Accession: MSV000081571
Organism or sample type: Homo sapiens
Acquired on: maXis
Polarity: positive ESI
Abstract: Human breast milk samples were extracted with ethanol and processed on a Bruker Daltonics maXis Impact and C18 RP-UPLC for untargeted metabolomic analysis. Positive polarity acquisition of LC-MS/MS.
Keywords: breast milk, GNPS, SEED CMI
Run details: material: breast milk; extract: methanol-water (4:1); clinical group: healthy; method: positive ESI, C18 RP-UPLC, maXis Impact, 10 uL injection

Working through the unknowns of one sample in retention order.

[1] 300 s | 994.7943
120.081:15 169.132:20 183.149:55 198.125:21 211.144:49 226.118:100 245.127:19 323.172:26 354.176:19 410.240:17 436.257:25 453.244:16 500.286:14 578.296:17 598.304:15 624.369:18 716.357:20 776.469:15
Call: Low-mass fragments fit 120.081 C8H10N+.

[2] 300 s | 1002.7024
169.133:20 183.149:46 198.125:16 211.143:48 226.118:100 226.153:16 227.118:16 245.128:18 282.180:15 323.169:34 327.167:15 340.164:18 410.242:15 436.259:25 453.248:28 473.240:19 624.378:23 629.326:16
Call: Unassigned.

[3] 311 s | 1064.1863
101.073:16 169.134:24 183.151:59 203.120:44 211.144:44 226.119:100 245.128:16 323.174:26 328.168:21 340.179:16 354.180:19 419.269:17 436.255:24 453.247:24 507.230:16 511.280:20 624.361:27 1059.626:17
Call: Low-mass fragments fit 169.134 C9H17N2O+.

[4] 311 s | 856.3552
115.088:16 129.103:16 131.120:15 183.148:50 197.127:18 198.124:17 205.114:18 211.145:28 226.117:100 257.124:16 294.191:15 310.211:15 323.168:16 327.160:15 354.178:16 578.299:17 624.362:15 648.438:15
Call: Low-mass fragments fit 129.103 C6H13N2O+.

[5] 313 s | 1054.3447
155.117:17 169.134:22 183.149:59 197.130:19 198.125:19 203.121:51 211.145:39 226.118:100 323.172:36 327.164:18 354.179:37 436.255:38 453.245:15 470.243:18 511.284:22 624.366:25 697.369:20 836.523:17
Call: Low-mass fragments fit 169.134 C9H17N2O+.

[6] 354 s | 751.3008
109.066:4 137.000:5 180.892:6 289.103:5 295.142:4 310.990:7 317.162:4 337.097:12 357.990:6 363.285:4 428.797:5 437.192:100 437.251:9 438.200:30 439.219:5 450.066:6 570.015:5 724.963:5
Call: Tentative formulas, best first: C27H52N4O18P+, score 0.11.
